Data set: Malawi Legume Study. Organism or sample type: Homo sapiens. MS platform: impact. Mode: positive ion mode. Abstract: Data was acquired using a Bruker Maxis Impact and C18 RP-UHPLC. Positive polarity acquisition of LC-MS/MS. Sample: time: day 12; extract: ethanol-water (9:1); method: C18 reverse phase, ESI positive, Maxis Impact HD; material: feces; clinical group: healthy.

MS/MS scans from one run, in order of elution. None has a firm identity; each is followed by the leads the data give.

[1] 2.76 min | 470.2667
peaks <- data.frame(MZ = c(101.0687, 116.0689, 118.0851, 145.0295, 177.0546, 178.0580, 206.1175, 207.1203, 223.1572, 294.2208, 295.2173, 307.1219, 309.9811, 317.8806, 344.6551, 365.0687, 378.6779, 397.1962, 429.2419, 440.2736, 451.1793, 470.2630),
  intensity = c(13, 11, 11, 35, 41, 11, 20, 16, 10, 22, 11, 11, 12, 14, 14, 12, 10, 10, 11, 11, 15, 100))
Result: The ion is C26H36N3O5+. A better scan would help confirm this.

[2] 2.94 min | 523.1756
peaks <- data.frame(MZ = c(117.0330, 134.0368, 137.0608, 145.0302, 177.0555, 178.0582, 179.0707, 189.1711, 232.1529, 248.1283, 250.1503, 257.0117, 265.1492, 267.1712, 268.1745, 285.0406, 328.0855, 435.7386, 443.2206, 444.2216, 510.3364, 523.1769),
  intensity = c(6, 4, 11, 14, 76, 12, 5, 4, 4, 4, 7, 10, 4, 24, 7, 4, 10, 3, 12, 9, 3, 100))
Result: Likely formula C24H30N2O9S ([M+H]+, ion C24H31N2O9S+). A better scan would help confirm this. (p = 0.91).
Assigned peaks: m/z 117.0330 C8H5O+ | m/z 137.0608 C8H9O2+ | m/z 177.0555 C10H9O3+ | m/z 179.0707 C10H11O3+ | m/z 232.1529 C11H22NO4+ | m/z 248.1283 C14H18NO3+ | m/z 257.0117 C10H9O6S+ | m/z 267.1712 C14H23N2O3+ | m/z 328.0855 C14H18NO6S+ (loss of C10H13NO3) | m/z 443.2206 C24H31N2O6+ (loss of SO3) | m/z 523.1769 C24H31N2O9S+ precursor
Possible structures for C24H30N2O9S [M+H]+ (probability): 0.17 COc1cc(CCC(=O)NCCCCNC(=O)C=Cc2ccc(OS(=O)(=O)O)c(OC)c2)ccc1O (in silico) | 0.83 something else

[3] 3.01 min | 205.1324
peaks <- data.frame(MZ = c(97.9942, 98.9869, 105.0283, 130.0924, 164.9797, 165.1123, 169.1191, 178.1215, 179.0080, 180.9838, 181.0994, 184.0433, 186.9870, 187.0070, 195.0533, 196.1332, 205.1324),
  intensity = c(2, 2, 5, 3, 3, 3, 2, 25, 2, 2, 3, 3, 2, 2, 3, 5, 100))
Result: The ion is C10H18N2NaO+. A better scan would help confirm this. (p = 0.91).
Assigned peaks: m/z 178.1215 C9H17NNaO+ (loss of HCN) | m/z 205.1324 C10H18N2NaO+ precursor

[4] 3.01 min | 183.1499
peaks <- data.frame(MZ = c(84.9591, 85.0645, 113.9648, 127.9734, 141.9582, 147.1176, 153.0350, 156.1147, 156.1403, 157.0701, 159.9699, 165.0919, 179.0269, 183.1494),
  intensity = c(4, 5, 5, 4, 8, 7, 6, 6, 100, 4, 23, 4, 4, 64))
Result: The ion is C10H19N2O+. A better scan would help confirm this. Much of the strong signal is not assigned to this ion.

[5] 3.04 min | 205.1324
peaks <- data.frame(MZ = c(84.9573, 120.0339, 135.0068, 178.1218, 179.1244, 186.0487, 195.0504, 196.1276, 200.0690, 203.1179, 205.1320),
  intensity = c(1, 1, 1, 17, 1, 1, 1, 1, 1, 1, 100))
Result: The ion is C10H18N2NaO+. A better scan would help confirm this.

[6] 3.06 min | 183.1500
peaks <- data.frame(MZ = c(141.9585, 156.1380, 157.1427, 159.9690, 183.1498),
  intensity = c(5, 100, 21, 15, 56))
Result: Likely formula C10H18N2O ([M+H]+, ion C10H19N2O+). A better scan would help confirm this. (p = 0.89).
Assigned peaks: m/z 156.1380 C9H18NO+ (loss of HCN) | m/z 183.1498 C10H19N2O+ precursor

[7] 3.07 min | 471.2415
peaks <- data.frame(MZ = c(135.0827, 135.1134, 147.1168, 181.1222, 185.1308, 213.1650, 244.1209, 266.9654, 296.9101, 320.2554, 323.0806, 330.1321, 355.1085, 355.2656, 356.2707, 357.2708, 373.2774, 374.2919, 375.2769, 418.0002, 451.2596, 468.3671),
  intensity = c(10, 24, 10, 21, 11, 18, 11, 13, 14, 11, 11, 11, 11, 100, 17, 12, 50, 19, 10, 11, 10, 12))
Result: Ion formula probably C24H39O7S+.

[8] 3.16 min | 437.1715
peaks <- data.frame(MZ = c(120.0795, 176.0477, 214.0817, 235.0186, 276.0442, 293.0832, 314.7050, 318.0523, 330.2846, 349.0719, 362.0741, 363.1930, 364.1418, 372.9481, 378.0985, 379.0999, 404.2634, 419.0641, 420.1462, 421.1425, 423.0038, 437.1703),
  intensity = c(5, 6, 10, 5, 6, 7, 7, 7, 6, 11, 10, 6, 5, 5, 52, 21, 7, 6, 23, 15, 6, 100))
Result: Ion formula probably C24H25N2O6+. A better scan would help confirm this. (p = 0.69).
Assigned peaks: m/z 120.0795 C8H10N+ | m/z 349.0719 C20H13O6+ (loss of C4H12N2) | m/z 378.0985 C21H16NO6+ (loss of C3H9N) | m/z 420.1462 C24H22NO6+ (loss of NH3) | m/z 421.1425 C23H21N2O6+ (loss of CH4) | m/z 437.1703 C24H25N2O6+ precursor

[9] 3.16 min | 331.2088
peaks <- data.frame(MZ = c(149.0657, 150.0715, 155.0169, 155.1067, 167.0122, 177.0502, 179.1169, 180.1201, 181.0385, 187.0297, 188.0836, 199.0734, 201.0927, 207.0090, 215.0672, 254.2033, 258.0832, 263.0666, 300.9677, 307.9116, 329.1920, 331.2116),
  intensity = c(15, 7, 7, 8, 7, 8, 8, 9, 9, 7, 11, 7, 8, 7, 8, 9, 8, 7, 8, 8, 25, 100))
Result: Unassigned.

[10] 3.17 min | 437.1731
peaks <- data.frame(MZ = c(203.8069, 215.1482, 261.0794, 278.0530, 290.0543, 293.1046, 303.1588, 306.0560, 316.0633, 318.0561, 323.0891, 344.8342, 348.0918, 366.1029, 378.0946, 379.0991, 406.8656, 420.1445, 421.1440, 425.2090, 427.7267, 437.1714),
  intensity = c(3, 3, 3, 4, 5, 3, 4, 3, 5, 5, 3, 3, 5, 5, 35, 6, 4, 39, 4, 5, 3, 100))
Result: Ion formula probably C24H25N2O6+. A better scan would help confirm this. (p = 0.71).
Assigned peaks: m/z 323.0891 C19H15O5+ (loss of C5H10N2O) | m/z 378.0946 C21H16NO6+ (loss of C3H9N) | m/z 420.1445 C24H22NO6+ (loss of NH3) | m/z 437.1714 C24H25N2O6+ precursor

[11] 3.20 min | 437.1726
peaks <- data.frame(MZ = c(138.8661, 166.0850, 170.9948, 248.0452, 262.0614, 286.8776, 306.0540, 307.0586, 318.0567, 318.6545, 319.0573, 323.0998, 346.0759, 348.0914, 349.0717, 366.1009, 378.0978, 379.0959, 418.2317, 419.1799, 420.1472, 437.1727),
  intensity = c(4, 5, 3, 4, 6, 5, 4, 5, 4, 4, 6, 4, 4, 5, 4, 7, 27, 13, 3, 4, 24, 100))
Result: Ion formula probably C24H25N2O6+. A better scan would help confirm this.

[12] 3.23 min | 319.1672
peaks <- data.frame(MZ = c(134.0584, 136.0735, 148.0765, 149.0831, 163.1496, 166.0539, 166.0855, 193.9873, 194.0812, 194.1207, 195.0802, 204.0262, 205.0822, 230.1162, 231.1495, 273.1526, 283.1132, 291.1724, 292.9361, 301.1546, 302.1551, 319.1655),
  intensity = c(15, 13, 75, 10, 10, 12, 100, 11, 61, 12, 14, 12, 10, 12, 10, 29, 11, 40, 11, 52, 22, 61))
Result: Likely formula C17H22N2O4 ([M+H]+, ion C17H23N2O4+). A better scan would help confirm this. (p = 0.80).
Assigned peaks: m/z 148.0765 C9H10NO+ (loss of C8H13NO3) | m/z 166.0855 C9H12NO2+ (loss of C8H11NO2) | m/z 194.0812 C10H12NO3+ (loss of C7H11NO) | m/z 195.0802 C14H11O+ (loss of C3H12N2O3) | m/z 230.1162 C14H16NO2+ (loss of C3H7NO2) | m/z 231.1495 C14H19N2O+ (loss of C3H4O3) | m/z 291.1724 C16H23N2O3+ (loss of CO) | m/z 301.1546 C17H21N2O3+ (loss of H2O)

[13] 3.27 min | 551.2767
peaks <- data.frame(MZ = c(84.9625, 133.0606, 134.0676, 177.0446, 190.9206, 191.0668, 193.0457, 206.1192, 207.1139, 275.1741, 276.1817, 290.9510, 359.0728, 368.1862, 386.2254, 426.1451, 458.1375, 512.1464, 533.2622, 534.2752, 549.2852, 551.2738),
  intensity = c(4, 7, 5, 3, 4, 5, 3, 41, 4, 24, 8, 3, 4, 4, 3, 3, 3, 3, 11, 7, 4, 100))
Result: Candidate ion formulas, none certain: C31H39N2O7+ (score 0.26, explains 73%).

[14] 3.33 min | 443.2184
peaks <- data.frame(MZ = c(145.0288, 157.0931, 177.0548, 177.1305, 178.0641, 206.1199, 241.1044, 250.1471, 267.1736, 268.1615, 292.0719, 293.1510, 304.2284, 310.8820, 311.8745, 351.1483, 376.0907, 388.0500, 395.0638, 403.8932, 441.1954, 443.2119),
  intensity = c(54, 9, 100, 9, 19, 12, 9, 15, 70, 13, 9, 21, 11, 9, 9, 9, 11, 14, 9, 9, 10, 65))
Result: Candidate ion formulas, none certain: C24H31N2O6+ (score 0.30, explains 58%).

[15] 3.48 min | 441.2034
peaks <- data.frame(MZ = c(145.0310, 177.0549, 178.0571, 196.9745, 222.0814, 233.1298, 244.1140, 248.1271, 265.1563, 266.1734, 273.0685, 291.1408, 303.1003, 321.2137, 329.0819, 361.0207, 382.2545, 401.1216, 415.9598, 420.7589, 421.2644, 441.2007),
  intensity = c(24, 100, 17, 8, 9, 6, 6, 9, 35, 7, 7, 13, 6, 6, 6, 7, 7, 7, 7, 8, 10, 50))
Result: [M+H]+ of C24H28N2O6; probably Diferuloyl putrescine, COc1cc(C=CC(=O)NCCCCNC(=O)C=Cc2ccc(O)c(OC)c2)ccc1O or a near isomer. (p = 0.74).
Assigned peaks: m/z 177.0549 C10H9O3+ | m/z 233.1298 C13H17N2O2+ | m/z 244.1140 C18H14N+ (loss of C6H15NO6) | m/z 248.1271 C14H18NO3+ (loss of C10H11NO3) | m/z 265.1563 C14H21N2O3+ (loss of C10H8O3) | m/z 266.1734 C15H24NO3+ (loss of C9H5NO3) | m/z 441.2007 C24H29N2O6+ precursor
Possible structures for C24H28N2O6 [M+H]+ (probability): 0.45 Diferuloyl putrescine, COc1cc(C=CC(=O)NCCCCNC(=O)C=Cc2ccc(O)c(OC)c2)ccc1O | 0.11 COc1ccc(C=CC(=O)NCCCCNC(=O)C=Cc2ccc(OC)c(O)c2)cc1O | 0.05 COc1cc(C=CC(=O)N(CCCCN)C(=O)C=Cc2ccc(O)c(OC)c2)ccc1O | 0.39 something else

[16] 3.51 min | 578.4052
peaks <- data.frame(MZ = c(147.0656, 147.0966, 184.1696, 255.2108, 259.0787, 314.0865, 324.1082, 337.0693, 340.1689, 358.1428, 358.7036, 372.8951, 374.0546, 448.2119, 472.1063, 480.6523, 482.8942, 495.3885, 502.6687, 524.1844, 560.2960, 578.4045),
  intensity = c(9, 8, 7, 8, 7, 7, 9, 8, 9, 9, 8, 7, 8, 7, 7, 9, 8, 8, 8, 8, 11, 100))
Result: Ion formula probably C33H56NO7+. A better scan would help confirm this.

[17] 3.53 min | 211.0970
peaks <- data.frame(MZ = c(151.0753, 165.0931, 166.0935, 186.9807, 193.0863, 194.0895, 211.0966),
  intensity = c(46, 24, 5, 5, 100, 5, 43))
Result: Candidate ion formulas, none certain: C11H15O4+ (score 0.94, explains 39%). If right, neutral C11H14O4, [M+H]+. Assuming C11H15O4+: fragment formulas: 193.0863 C11H13O3+, 151.0753 C9H11O2+. Neutral losses: H2O to 193.0863, C2H4O2 to 151.0753.

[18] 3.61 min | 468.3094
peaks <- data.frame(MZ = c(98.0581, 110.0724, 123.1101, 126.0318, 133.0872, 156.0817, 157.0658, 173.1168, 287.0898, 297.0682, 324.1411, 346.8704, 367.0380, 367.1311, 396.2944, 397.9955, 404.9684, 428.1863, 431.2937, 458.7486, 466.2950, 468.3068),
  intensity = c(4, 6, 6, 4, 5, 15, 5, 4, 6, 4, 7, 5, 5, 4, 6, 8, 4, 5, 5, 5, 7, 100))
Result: Ion formula probably C29H42NO4+. A better scan would help confirm this.

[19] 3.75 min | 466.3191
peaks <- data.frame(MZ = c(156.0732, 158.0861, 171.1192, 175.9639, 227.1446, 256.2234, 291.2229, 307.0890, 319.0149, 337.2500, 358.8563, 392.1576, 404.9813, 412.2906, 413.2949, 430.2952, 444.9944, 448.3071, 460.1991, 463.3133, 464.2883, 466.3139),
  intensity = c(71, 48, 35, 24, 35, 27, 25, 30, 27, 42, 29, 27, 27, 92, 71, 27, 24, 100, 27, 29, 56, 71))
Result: Ion formula probably C26H44NO6+. Much of the strong signal is not assigned to this ion.

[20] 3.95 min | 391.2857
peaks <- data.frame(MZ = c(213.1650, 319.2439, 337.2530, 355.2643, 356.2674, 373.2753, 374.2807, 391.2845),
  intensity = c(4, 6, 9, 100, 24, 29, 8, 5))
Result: [M+H-H2O]+ of C24H40O5; probably cholic acid, CC(CCC(=O)O)C1CCC2C3C(O)CC4CC(O)CCC4(C)C3CC(O)C12C or a near isomer. (p = 0.76).
Assigned peaks: m/z 213.1650 C16H21+ (loss of C8H18O4) | m/z 319.2439 C24H31+ (loss of H8O4) | m/z 337.2530 C24H33O+ (loss of 3 H2O) | m/z 355.2643 C24H35O2+ (loss of 2 H2O) | m/z 373.2753 C24H37O3+ (loss of H2O) | m/z 391.2845 C24H39O4+ precursor
Possible structures (probability): 0.36 cholic acid, CC(CCC(=O)O)C1CCC2C3C(O)CC4CC(O)CCC4(C)C3CC(O)C12C as [M+H-H2O]+ | 0.04 CC(CCC(=O)O)C1CCC2C3CCC4CC(O)CCC4(C)C34OC4CC12C as [M+H]+ | 0.04 3beta-Hydroxy-11-oxo-5beta-cholan-24-oic Acid, CC(CCC(=O)O)C1CCC2C3CCC4CC(O)CCC4(C)C3C(=O)CC12C as [M+H]+ | 0.04 CC(CCC(=O)O)C1CCC2C3C(O)CC4CC(O)CCC4(C)C3C(O)CC12C as [M+H-H2O]+ | 0.04 3alpha,12alpha,15alpha-Trihydroxy-5beta-cholan-24-oic Acid, CC(CCC(=O)O)C1CC(O)C2C3CCC4CC(O)CCC4(C)C3CC(O)C12C as [M+H-H2O]+ | 0.48 something else

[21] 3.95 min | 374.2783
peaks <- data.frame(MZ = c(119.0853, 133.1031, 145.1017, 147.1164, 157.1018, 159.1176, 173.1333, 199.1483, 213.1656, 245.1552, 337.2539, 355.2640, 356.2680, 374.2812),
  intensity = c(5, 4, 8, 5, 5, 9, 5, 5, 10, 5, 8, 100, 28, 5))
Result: Candidate ion formulas, none certain: C22H36N3O2+ (score 0.76, explains 90%). If right, neutral C22H35N3O2, [M+H]+. Assuming C22H36N3O2+: fragment formulas: 245.1552 C16H21O2+, 213.1656 C16H21+, 199.1483 C15H19+, 173.1333 C13H17+, 159.1176 C12H15+, 157.1018 C12H13+, 147.1164 C11H15+, 145.1017 C11H13+, 119.0853 C9H11+.

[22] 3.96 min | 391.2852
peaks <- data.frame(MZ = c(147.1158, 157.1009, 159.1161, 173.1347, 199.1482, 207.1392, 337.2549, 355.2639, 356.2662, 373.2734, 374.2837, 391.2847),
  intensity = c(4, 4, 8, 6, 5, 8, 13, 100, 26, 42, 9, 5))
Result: [M+H-H2O]+ of C24H40O5; probably cholic acid, CC(CCC(=O)O)C1CCC2C3C(O)CC4CC(O)CCC4(C)C3CC(O)C12C or a near isomer. Class: Steroids and steroid derivatives. (p = 0.75).
Assigned peaks: m/z 147.1158 C11H15+ | m/z 157.1009 C12H13+ | m/z 159.1161 C12H15+ | m/z 199.1482 C15H19+ (loss of C9H20O4) | m/z 207.1392 C13H19O2+ (loss of C11H20O2) | m/z 337.2549 C24H33O+ (loss of 3 H2O) | m/z 355.2639 C24H35O2+ (loss of 2 H2O) | m/z 373.2734 C24H37O3+ (loss of H2O) | m/z 391.2847 C24H39O4+ precursor
Possible structures (probability): 0.35 cholic acid, CC(CCC(=O)O)C1CCC2C3C(O)CC4CC(O)CCC4(C)C3CC(O)C12C as [M+H-H2O]+ | 0.04 CC(CCC(=O)O)C1CCC2C3CCC4CC(O)CCC4(C)C34OC4CC12C as [M+H]+ | 0.04 3beta-Hydroxy-11-oxo-5beta-cholan-24-oic Acid, CC(CCC(=O)O)C1CCC2C3CCC4CC(O)CCC4(C)C3C(=O)CC12C as [M+H]+ | 0.04 CC(CCC(=O)O)C1CCC2C3C(O)CC4CC(O)CCC4(C)C3C(O)CC12C as [M+H-H2O]+ | 0.04 3alpha,12alpha,15alpha-Trihydroxy-5beta-cholan-24-oic Acid, CC(CCC(=O)O)C1CC(O)C2C3CCC4CC(O)CCC4(C)C3CC(O)C12C as [M+H-H2O]+ | 0.49 something else
